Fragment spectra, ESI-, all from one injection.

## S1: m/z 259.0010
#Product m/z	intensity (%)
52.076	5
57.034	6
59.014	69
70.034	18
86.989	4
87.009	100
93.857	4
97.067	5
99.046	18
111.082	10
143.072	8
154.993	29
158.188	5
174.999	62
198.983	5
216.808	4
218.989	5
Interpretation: Small ions: 87.009 C3H3O3-, 59.014 C2H3O2-, 57.034 C3H5O-. The spectrum may be mixed. It comes off at 1665 s. Energy setting: 30.

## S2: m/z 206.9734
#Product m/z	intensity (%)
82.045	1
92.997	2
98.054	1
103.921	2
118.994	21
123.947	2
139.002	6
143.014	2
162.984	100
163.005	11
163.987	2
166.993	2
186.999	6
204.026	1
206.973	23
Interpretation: Reads as inorganic or metal-containing ion. The spectrum may be mixed. It comes off at 1959 s. Energy setting: 30.

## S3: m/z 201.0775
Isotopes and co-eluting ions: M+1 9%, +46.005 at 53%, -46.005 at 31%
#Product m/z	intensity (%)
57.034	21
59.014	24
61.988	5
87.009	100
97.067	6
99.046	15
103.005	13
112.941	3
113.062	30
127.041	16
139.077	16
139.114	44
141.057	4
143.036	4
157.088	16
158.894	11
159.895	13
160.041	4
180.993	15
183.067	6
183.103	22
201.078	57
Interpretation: Ion formula probably C9H13O5-. It comes off at 1916 s. Energy setting: 30.
Annotated peaks: 57.034 C3H5O- | 59.014 C2H3O2- | 87.009 C3H3O3- | 97.067 C6H9O- | 99.046 C5H7O2- | 103.005 C3H3O4- | 113.062 C6H9O2- | 127.041 C6H7O3- | 139.077 C8H11O2- | 141.057 C7H9O3- | 157.088 C8H13O3- | 183.067 C9H11O4- | 201.078 C9H13O5- (precursor)

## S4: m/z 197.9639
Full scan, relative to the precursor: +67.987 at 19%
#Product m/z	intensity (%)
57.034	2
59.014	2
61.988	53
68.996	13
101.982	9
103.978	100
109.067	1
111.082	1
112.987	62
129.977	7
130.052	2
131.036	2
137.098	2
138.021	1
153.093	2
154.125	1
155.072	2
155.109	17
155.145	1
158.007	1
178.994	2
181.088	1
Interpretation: Reads as inorganic or metal-containing ion. It comes off at 1786 s. Energy setting: 30.

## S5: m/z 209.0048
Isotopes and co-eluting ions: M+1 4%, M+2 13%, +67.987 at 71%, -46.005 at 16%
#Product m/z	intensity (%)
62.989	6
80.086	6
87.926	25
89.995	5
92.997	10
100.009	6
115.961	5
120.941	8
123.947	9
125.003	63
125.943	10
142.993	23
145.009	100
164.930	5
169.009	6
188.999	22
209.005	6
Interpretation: Ion formula probably C5H3F6O2-. It comes off at 1718 s. Energy setting: 30.
Annotated peaks: 62.989 CFO2- | 92.997 C3F3- | 125.003 C4HF4- | 142.993 C4F5- | 145.009 C4H2F5- | 188.999 C5H2F5O2- | 209.005 C5H3F6O2- (precursor)

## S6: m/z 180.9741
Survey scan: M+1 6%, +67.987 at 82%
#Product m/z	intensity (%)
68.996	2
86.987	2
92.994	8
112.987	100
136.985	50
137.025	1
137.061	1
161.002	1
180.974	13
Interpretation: Reads as inorganic or metal-containing ion. It comes off at 1620 s. Energy setting: 30.

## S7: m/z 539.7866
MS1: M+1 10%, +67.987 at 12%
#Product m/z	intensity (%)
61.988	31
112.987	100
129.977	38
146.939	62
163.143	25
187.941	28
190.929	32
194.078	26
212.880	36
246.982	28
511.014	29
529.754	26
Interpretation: Reads as inorganic or metal-containing ion. It comes off at 1944 s. Energy setting: 30.

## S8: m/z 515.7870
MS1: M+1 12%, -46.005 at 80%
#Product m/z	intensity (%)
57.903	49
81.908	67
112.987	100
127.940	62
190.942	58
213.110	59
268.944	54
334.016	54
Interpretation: Reads as inorganic or metal-containing ion. It comes off at 1980 s. Energy setting: 30.

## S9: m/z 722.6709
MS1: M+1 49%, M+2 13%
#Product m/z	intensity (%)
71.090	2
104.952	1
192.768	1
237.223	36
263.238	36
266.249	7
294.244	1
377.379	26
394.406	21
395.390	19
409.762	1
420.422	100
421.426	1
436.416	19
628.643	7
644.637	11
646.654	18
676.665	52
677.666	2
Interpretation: Ion formula probably C45H88NO5-. Another ion of the same compound would help confirm this. It comes off at 1634 s. Energy setting: 30.
Annotated peaks: 237.223 C16H29O- | 263.238 C18H31O- | 266.249 C17H32NO- | 377.379 C26H49O- | 394.406 C26H52NO- | 395.390 C26H51O2- | 420.422 C28H54NO- | 436.416 C28H54NO2- | 628.643 C43H82NO- | 644.637 C43H82NO2-

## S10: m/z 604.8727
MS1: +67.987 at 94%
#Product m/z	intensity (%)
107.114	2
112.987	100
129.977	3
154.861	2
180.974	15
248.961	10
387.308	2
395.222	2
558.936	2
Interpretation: Reads as inorganic or metal-containing ion. It comes off at 1944 s. Energy setting: 30.

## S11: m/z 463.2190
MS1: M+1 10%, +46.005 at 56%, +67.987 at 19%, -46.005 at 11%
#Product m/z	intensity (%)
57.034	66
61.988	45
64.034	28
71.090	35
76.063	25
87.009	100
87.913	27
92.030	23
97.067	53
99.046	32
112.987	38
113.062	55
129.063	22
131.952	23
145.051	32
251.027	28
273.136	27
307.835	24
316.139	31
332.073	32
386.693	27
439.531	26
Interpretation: Ion formula probably C21H35O11-. It comes off at 1977 s. Energy setting: 30.

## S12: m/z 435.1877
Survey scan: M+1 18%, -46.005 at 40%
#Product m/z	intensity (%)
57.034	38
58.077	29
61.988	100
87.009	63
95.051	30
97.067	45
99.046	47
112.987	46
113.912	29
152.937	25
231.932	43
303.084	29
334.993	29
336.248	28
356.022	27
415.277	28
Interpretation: Small ions: 87.009 C3H3O3-, 57.034 C3H5O-. It comes off at 1973 s. Energy setting: 30.

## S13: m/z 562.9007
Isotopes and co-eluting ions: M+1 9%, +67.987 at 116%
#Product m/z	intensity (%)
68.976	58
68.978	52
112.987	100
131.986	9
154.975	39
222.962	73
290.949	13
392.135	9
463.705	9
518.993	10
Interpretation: Reads as inorganic or metal-containing ion. It comes off at 1927 s. Energy setting: 30.

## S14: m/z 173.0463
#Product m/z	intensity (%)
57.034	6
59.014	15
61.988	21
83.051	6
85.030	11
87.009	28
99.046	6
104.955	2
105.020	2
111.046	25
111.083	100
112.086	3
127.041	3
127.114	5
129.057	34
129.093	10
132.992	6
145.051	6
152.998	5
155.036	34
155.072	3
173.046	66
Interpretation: Composition C7H9O5-; not identified further. The spectrum may be mixed. It comes off at 1772 s. Energy setting: 30.
Annotated peaks: 57.034 C3H5O- | 59.014 C2H3O2- | 83.051 C5H7O- | 85.030 C4H5O2- | 87.009 C3H3O3- | 99.046 C5H7O2- | 111.046 C6H7O2- | 129.057 C6H9O3- | 145.051 C6H9O4- | 155.036 C7H7O4- | 173.046 C7H9O5- (precursor)

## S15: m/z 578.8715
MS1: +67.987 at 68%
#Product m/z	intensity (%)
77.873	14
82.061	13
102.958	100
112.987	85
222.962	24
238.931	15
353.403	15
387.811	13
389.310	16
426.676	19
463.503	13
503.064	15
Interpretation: Reads as inorganic or metal-containing ion. It comes off at 1901 s. Energy setting: 30.

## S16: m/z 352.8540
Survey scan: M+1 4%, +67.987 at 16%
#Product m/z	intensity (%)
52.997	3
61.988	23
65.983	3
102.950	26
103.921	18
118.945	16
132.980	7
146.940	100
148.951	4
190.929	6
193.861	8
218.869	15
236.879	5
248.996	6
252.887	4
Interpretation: Reads as inorganic or metal-containing ion. It comes off at 1980 s. Energy setting: 30.

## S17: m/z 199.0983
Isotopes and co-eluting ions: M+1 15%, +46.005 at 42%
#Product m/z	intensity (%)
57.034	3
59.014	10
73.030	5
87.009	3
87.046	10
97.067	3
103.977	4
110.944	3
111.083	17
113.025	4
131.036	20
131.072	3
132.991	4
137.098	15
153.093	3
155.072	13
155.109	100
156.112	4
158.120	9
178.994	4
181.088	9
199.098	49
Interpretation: Precursor loses CO2 to 155.109, C5H8 to 131.036. Small ions: 137.098 C9H13O-, 87.046 C4H7O2-, 59.014 C2H3O2-. It comes off at 1758 s. Energy setting: 30.

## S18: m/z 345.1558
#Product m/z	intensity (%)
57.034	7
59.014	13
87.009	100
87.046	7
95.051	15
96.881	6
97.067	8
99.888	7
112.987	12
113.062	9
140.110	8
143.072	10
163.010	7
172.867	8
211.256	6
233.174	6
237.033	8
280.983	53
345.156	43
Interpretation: Ion formula probably C16H25O8-. The call may need more than this one scan. The spectrum may be mixed. It comes off at 1923 s. Energy setting: 30.
Annotated peaks: 57.034 C3H5O- | 59.014 C2H3O2- | 87.009 C3H3O3- | 87.046 C4H7O2- | 95.051 C6H7O- | 97.067 C6H9O- | 113.062 C6H9O2- | 143.072 C7H11O3- | 345.156 C16H25O8- (precursor)

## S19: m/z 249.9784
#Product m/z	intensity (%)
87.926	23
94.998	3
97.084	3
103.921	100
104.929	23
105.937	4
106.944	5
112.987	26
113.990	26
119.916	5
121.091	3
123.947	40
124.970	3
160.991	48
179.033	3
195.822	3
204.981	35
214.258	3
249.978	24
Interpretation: Reads as inorganic or metal-containing ion. The spectrum may be mixed. It comes off at 1973 s. Energy setting: 30.

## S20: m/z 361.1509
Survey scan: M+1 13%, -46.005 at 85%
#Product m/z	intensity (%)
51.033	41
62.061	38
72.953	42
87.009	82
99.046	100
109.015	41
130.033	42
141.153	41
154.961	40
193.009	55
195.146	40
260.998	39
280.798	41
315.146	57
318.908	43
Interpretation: Ion formula probably C16H25O9-. Much of the strong signal is not assigned to this ion. It comes off at 1618 s. Energy setting: 30.

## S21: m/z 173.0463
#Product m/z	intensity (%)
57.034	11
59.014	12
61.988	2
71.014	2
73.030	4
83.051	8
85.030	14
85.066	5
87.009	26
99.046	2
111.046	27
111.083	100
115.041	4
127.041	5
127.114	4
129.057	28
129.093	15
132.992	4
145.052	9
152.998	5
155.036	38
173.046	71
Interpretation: Composition C7H9O5-; not identified further. The spectrum may be mixed. It comes off at 1634 s. Energy setting: 30.
Annotated peaks: 57.034 C3H5O- | 59.014 C2H3O2- | 73.030 C3H5O2- | 83.051 C5H7O- | 85.030 C4H5O2- | 85.066 C5H9O- | 87.009 C3H3O3- | 111.046 C6H7O2- | 115.041 C5H7O3- | 127.041 C6H7O3- | 129.057 C6H9O3- | 145.052 C6H9O4- | 155.036 C7H7O4- | 173.046 C7H9O5- (precursor)

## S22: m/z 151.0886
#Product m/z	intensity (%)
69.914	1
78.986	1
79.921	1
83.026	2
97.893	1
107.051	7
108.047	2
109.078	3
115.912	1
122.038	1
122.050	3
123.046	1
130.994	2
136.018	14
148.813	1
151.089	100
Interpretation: Precursor loses C2H2O to 109.078, C5H8 to 83.026. Small ions: 83.026 C3H3N2O-. It comes off at 1877 s. Energy setting: 30.

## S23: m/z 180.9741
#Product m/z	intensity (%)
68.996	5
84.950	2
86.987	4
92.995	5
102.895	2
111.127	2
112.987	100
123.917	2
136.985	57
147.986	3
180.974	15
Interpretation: Reads as inorganic or metal-containing ion. The spectrum may be mixed. It comes off at 1696 s. Energy setting: 30.

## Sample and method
Sample origin: Homo sapiens
Mass spectrometer: Thermo Q Exactive Orbitrap
Study design: Untargeted lipidomics of MiaPaCa-2 pancreatic cancer cells compared between control and cystine limitation stress adapted (CLSA) cells. The study asks how chronic cystine limitation reprograms lipid metabolism.
Material: pancreatic cancer cells
Extract: methanol/MTBE/water lipid extraction (upper MTBE phase)
Strain: MiaPaCa-2
Sample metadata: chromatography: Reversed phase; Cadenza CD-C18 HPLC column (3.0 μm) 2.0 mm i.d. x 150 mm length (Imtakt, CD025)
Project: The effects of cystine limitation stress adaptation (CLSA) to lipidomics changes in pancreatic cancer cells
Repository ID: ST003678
